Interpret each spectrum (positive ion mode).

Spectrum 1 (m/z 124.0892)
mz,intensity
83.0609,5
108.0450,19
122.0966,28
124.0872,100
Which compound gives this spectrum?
Best ion formula, uncertain: C6H10N3+. It comes off at 16.5 min.

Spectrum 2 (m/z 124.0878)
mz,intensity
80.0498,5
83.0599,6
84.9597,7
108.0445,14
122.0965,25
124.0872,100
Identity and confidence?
C6H10N3+; most likely C6H9N3 as [M+H]+. No structure assigned. It comes off at 16.8 min.

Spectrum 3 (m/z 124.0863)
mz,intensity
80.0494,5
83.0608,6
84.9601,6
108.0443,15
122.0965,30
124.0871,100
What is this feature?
Best ion formula, uncertain: C6H10N3+. It comes off at 16.9 min.

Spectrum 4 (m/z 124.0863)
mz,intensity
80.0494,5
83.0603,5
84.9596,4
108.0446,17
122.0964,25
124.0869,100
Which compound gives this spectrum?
Best ion formula, uncertain: C6H10N3+. It comes off at 17.2 min.

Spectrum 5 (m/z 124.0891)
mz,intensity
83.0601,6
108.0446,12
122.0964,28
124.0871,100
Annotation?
Best ion formula, uncertain: C6H10N3+. It comes off at 17.6 min.

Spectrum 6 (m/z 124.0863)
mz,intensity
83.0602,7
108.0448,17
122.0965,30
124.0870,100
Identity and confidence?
C6H10N3+; most likely C6H9N3 as [M+H]+. No structure assigned. It comes off at 17.6 min.

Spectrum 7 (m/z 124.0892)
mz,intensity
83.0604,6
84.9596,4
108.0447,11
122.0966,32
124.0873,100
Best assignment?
Best ion formula, uncertain: C6H10N3+. It comes off at 18.2 min.

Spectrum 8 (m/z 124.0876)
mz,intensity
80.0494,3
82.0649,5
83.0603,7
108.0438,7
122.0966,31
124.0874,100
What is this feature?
Best ion formula, uncertain: C6H10N3+. It comes off at 18.5 min.

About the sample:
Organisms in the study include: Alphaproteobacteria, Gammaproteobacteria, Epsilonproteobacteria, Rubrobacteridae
MS platform: maXis
Study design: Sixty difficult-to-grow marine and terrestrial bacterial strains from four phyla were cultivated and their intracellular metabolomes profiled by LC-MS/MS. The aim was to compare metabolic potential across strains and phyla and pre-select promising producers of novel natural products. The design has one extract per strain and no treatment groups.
Material: bacterial cells
Method: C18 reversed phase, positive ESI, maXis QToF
Extract: acetone extract of biomass
Dataset: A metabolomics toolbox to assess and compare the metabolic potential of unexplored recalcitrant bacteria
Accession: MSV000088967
